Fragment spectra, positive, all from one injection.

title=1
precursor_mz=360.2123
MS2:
(70.0655;73) <C4H8N+>
(72.0799;478) <C4H10N+>
(73.0832;68)
(84.0438;264) <C4H6NO+>
(84.0802;577) <C5H10N+>
(86.0961;523) <C5H12N+>
(102.0542;606) <C4H8NO2+>
(110.0702;196) <C5H8N3+>
(112.0873;84) <C5H10N3+>
(115.0851;70)
(120.0793;186)
(129.1011;1000)
(130.1032;64)
(132.1009;858) <C6H14NO2+>
(133.1039;61)
(136.0741;137)
(141.0646;80) <C6H9N2O2+>
(156.1022;82) <C8H14NO2+>
(173.1275;105) <C8H17N2O2+>
(175.1189;98)
(183.1125;85) <C9H15N2O2+>
(185.1635;68) <C10H21N2O+>
(197.1280;988) <C10H17N2O2+>
(198.1301;115)
(201.1221;861) <C9H17N2O3+>
(202.1243;101)
(215.1371;79) <C10H19N2O3+>
(225.1204;89)
(226.1181;85) <C10H16N3O3+>
(229.1179;222) <C10H17N2O4+>
(231.1246;65)
(240.1336;70) <C11H18N3O3+>
(243.1336;853) <C11H19N2O4+>
(244.1330;110) <C15H18NO2+>
(261.1454;70)
(288.2039;93)
END
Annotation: Tentatively Glu-Leu-Val, CC(C)CC(NC(=O)C(N)CCC(=O)O)C(=O)NC(C(=O)O)C(C)C or a related isomer (C16H29N3O6, [M+H]+). Estimated probability 0.51. Observed at 2.8 min.
Possible structures for C16H29N3O6 [M+H]+ (probability): 0.11 Val-Glu-Leu, CC(C)CC(NC(=O)C(CCC(=O)O)NC(=O)C(N)C(C)C)C(=O)O; 0.06 Glu-Leu-Val, CC(C)CC(NC(=O)C(N)CCC(=O)O)C(=O)NC(C(=O)O)C(C)C; 0.06 Val-Glu-Ile, CCC(C)C(NC(=O)C(CCC(=O)O)NC(=O)C(N)C(C)C)C(=O)O; 0.04 Glu-Val-Leu, CC(C)CC(NC(=O)C(NC(=O)C(N)CCC(=O)O)C(C)C)C(=O)O; 0.03 Glu-Ile-Val, CCC(C)C(NC(=O)C(N)CCC(=O)O)C(=O)NC(C(=O)O)C(C)C; 0.70 none of these

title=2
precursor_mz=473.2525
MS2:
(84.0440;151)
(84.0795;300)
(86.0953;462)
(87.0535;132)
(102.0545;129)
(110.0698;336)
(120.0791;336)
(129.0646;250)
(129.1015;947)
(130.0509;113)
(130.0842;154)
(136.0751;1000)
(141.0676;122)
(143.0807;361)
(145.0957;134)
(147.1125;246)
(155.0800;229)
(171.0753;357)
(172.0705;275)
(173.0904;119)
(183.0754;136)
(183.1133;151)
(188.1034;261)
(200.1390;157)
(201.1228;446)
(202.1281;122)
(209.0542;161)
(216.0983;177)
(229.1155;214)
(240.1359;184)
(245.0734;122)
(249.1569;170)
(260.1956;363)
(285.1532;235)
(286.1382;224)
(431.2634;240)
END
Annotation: By mass alone: 172.0705 C6H10N3O3+, 171.0753 C7H11N2O3+, 147.1125 C6H15N2O2+, 145.0957 C6H13N2O2+, 143.0807 C6H11N2O2+, 129.0646 C5H9N2O2+, 102.0545 C4H8NO2+, 86.0953 C5H12N+, 84.0440 C4H6NO+. Possible markers: 86.0953 (leucine or isoleucine immonium), 84.0440 (glutamate or glutamine fragment). Observed at 2.8 min.

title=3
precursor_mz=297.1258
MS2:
(61.0112;120) <C2H5S+>
(70.0662;59)
(72.0808;39)
(84.0439;126) <C4H6NO+>
(84.0803;184) <C5H10N+>
(85.0849;38)
(86.0959;175) <C5H12N+>
(87.1002;37)
(91.0539;88) <C7H7+>
(103.0546;160) <C8H7+>
(104.0526;392) <C4H10NS+>
(110.0695;381)
(111.0748;40)
(112.0868;89)
(120.0797;1000)
(121.0824;102)
(129.1019;336)
(130.0608;44)
(131.0471;53)
(136.0735;109)
(144.1010;88) <C7H14NO2+>
(147.0890;51)
(147.1106;44)
(159.0949;37)
(166.0853;138) <C9H12NO2+>
(175.0869;153) <C10H11N2O+>
(176.0899;46)
(176.1158;93)
(181.0604;43) <C8H9N2O3+>
(186.0903;68) <C12H12NO+>
(199.0713;38)
(203.1242;56)
(209.0931;40)
(215.1387;38)
(226.1144;59)
(249.1238;41) <C13H17N2O3+ (loss of CH4S)>
END
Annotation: Tentatively H-Met-Phe-OH, CSCCC(N)C(=O)NC(Cc1ccccc1)C(=O)O or a related isomer (C14H20N2O3S, [M+H]+). Likely class: Carboxylic acids and derivatives. Estimated probability 0.59. Observed at 2.8 min.
Possible structures for C14H20N2O3S [M+H]+ (probability): 0.59 H-Met-Phe-OH, CSCCC(N)C(=O)NC(Cc1ccccc1)C(=O)O; 0.41 none of these

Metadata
Species: Mus musculus
MS platform: impact
Sample: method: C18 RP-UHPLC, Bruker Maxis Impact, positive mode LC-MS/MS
